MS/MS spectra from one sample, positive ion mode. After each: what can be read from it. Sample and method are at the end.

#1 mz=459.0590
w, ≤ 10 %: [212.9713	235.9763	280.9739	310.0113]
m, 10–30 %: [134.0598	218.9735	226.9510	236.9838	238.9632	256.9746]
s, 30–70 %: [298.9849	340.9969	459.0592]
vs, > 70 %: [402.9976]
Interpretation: Mass differences fit C4H8 to 402.9976. Elutes at 1.6 min.

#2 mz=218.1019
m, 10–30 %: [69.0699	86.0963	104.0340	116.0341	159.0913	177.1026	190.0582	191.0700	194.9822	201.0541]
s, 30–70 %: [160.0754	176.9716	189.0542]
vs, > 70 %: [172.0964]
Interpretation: Likely formula C9H15NO5 ([M+H]+, ion C9H16NO5+). Elutes at 2.3 min.

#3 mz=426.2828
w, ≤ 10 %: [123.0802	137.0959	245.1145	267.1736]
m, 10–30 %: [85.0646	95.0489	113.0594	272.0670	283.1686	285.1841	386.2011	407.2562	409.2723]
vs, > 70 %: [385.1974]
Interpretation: By mass alone: 137.0959 C9H13O+, 123.0802 C8H11O+, 113.0594 C6H9O2+, 95.0489 C6H7O+, 85.0646 C5H9O+. Elutes at 4.6 min.

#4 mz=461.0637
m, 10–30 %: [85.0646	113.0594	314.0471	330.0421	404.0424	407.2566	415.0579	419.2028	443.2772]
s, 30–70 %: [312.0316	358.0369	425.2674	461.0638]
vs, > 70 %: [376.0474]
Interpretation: Mass differences fit CH2O2 to 415.0579. By mass alone: 113.0594 C6H9O2+, 85.0646 C5H9O+. Elutes at 4.7 min.

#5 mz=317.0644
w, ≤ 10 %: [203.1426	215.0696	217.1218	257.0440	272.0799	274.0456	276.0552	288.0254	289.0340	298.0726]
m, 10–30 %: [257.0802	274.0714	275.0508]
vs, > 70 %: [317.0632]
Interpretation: Ion formula C16H13O7+; adduct and structure open. Elutes at 4.7 min.

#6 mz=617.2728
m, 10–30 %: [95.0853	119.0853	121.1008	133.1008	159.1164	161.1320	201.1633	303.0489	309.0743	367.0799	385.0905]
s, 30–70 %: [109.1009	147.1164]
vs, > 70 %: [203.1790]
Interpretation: By mass alone: 161.1320 C12H17+, 159.1164 C12H15+, 147.1164 C11H15+, 133.1008 C10H13+, 119.0853 C9H11+, 109.1009 C8H13+, 95.0853 C7H11+. Elutes at 6.6 min.

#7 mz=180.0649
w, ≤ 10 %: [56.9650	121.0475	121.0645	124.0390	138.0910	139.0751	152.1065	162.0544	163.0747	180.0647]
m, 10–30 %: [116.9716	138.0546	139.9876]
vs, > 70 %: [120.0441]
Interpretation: [M+H]+ of C9H9NO3; a weak lead is N-Acetylanthranilic acid, CC(=O)Nc1ccccc1C(=O)O or something close to it. Confidence 0.50. Elutes at 7.3 min.
Peak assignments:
- 180.0647 = C9H10NO3+ (precursor)
- 162.0544 = C9H8NO2+ (loss of H2O)
- 138.0546 = C7H8NO2+ (loss of C2H2O)
- 124.0390 = C6H6NO2+ (loss of C3H4O)
- 121.0645 = C8H9O+ (loss of CHNO2)
- 120.0441 = C7H6NO+ (loss of C2H4O2)
Ranked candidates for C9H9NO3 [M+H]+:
- N-Acetylanthranilic acid, CC(=O)Nc1ccccc1C(=O)O: 32%
- 1-(3-hydroxy-3H-2,1-benzoxazol-1-yl)ethanone, CC(=O)N1OC(O)c2ccccc21: 7%
- none of these: 61%

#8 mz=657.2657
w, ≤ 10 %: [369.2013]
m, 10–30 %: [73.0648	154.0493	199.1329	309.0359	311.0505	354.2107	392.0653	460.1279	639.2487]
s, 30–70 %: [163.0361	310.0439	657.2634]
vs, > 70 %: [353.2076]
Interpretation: By mass alone: 154.0493 C7H8NO3+, 73.0648 C4H9O+. Elutes at 7.8 min.

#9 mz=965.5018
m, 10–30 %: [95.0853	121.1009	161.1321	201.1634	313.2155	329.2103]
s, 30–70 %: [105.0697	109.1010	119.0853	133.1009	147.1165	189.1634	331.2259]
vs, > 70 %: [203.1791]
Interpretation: By mass alone: 161.1321 C12H17+, 147.1165 C11H15+, 133.1009 C10H13+, 119.0853 C9H11+, 109.1010 C8H13+, 105.0697 C8H9+, 95.0853 C7H11+. Elutes at 8.9 min.

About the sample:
Organism: Alternaria
MS platform: Q Exactive
Study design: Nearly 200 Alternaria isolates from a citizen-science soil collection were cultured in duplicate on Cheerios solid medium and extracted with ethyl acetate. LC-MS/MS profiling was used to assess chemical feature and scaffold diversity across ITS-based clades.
Extract: ethyl acetate
Material: fungal culture extract
Time: 3 weeks
Method: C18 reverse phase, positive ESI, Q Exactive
Data set: Chemical and Genetic Fungal Diversity
Tags: LCMS, ALTERNARIA
